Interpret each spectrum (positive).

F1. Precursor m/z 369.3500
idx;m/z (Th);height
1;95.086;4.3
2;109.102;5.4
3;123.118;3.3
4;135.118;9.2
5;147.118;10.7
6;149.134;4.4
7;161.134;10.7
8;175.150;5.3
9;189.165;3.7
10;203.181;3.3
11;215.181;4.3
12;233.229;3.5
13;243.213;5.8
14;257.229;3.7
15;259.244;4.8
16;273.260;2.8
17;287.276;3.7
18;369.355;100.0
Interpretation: Fragments with one fitting formula: 161.134 C12H17+, 149.134 C11H17+, 147.118 C11H15+, 135.118 C10H15+, 123.118 C9H15+, 109.102 C8H13+, 95.086 C7H11+. Eluted at 74.8 min.

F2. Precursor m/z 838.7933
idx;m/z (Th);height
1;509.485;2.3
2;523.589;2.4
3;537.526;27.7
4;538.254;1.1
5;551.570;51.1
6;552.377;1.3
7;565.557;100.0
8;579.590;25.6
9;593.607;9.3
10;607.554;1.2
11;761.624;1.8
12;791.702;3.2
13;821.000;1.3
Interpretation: Best ion formula, uncertain: C52H104NO6+. Eluted at 74.9 min.

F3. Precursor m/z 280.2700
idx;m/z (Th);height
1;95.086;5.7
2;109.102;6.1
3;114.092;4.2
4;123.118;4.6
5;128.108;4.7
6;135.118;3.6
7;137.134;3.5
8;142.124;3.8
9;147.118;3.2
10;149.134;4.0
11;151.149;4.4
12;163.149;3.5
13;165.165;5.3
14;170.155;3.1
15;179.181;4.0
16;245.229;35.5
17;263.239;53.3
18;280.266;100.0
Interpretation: Unassigned. Eluted at 74.9 min.

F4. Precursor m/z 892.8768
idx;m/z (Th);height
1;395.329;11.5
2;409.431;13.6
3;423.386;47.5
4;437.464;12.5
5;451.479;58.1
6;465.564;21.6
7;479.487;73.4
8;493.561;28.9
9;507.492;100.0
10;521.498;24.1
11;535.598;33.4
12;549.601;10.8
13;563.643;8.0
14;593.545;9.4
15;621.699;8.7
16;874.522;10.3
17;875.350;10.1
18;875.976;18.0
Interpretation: Best ion formula, uncertain: C57H114NO5+. Eluted at 75.1 min.

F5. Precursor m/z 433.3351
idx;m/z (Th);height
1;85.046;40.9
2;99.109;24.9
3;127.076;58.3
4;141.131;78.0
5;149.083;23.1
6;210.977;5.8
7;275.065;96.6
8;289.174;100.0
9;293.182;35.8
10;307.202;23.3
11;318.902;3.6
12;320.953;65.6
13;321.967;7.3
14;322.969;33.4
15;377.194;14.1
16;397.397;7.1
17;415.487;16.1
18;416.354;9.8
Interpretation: Best ion formula, uncertain: C27H45O4+. Much of the strong signal is not assigned to this ion. Eluted at 75.1 min.

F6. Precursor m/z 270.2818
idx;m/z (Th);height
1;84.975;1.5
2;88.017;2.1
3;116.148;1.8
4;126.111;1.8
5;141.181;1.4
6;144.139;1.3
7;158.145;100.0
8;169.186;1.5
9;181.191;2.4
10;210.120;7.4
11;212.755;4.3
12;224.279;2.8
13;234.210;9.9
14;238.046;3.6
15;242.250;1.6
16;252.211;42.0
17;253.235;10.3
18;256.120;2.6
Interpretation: Best ion formula, uncertain: C17H36NO+. A better scan would help confirm this. Much of the strong signal is not assigned to this ion. Eluted at 75.2 min.

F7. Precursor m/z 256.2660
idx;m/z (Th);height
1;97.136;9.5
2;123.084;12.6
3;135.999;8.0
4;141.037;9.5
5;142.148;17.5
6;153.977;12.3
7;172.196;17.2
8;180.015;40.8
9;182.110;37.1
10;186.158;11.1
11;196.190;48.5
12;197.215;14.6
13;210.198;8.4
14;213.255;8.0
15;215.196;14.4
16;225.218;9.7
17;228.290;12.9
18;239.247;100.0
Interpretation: Best ion formula, uncertain: C16H34NO+. Much of the strong signal is not assigned to this ion. Eluted at 75.3 min.

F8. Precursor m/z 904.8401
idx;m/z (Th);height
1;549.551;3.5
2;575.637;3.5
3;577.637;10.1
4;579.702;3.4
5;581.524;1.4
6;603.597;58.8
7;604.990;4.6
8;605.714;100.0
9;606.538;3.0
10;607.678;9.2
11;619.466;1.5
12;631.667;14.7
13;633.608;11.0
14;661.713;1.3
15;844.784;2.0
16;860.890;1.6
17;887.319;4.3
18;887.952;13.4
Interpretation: Best ion formula, uncertain: C57H110NO6+. Eluted at 75.3 min.

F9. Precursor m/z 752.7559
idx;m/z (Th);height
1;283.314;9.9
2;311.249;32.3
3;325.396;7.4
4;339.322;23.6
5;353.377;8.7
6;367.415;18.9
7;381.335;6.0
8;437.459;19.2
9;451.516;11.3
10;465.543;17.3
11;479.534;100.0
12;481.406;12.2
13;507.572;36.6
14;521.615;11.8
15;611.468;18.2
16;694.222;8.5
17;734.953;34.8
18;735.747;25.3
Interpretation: Best ion formula, uncertain: C48H98NO4+. A better scan would help confirm this. Much of the strong signal is not assigned to this ion. Eluted at 75.4 min.

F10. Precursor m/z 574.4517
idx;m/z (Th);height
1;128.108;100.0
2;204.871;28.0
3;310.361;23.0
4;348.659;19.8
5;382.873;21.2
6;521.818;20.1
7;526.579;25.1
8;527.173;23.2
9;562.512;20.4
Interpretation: Best ion formula, uncertain: C35H60NO5+. Eluted at 75.4 min.

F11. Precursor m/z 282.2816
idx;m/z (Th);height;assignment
1;95.086;9.0;C7H11+
2;97.102;14.8;C7H13+
3;100.077;6.7;C5H10NO+
4;109.102;7.3;C8H13+
5;111.081;5.0;C7H11O+
6;111.118;11.2;C8H15+
7;114.092;11.5;C6H12NO+
8;121.102;6.9;C9H13+
9;123.118;4.6;C9H15+
10;128.108;9.0;C7H14NO+
11;135.118;10.9;C10H15+
12;142.124;7.1;C8H16NO+
13;149.134;9.0;C11H17+
14;156.140;5.6;C9H18NO+
15;163.150;6.0;
16;247.244;31.2;C18H31+
17;265.255;30.3;C18H33O+
18;282.282;100.0;C18H36NO+ (precursor)
Interpretation: Tentatively the lipid FA 18:1 amide (C18H35NO, [M+H]+). Confidence 0.53. Eluted at 75.5 min.

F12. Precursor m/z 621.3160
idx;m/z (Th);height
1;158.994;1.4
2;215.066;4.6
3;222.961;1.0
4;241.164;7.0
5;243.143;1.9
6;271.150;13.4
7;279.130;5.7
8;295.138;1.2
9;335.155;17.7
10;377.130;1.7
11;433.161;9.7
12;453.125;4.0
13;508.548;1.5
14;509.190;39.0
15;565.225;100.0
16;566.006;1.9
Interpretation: Ion formula C33H51O7P2+; adduct and structure open. A better scan would help confirm this. Eluted at 75.5 min.

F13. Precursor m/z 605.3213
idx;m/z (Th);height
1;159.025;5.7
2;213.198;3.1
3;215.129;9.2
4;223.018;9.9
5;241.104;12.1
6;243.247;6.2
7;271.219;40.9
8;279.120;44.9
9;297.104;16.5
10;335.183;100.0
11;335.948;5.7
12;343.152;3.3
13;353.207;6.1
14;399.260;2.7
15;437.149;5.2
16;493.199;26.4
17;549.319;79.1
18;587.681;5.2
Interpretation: Ion formula C33H51O6P2+; adduct and structure open. A better scan would help confirm this. Eluted at 75.6 min.

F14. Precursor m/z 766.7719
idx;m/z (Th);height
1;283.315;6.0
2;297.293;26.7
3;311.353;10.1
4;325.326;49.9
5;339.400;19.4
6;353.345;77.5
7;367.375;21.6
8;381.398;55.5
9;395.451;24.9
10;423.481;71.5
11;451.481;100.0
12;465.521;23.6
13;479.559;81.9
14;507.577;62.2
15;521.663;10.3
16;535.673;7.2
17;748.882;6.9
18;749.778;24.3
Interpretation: Best ion formula, uncertain: C49H100NO4+. Eluted at 75.9 min.

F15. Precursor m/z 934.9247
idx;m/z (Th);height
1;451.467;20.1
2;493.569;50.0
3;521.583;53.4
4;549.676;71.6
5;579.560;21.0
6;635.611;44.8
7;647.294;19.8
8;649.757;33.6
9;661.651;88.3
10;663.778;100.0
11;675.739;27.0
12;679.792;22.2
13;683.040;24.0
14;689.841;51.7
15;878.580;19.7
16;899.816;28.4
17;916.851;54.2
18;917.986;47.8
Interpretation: Best ion formula, uncertain: C60H120NO5+. Eluted at 75.9 min.

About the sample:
Organism: Mus musculus
MS platform: LTQ Orbitrap Velos
Preparation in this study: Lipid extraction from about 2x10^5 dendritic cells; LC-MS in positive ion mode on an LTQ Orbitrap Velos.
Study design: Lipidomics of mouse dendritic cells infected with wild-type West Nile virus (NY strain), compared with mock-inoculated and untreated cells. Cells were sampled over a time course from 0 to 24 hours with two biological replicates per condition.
Time: 24 h
Material: dendritic cells
Method: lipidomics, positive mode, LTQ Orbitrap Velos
Treatment: mock inoculum
Dataset: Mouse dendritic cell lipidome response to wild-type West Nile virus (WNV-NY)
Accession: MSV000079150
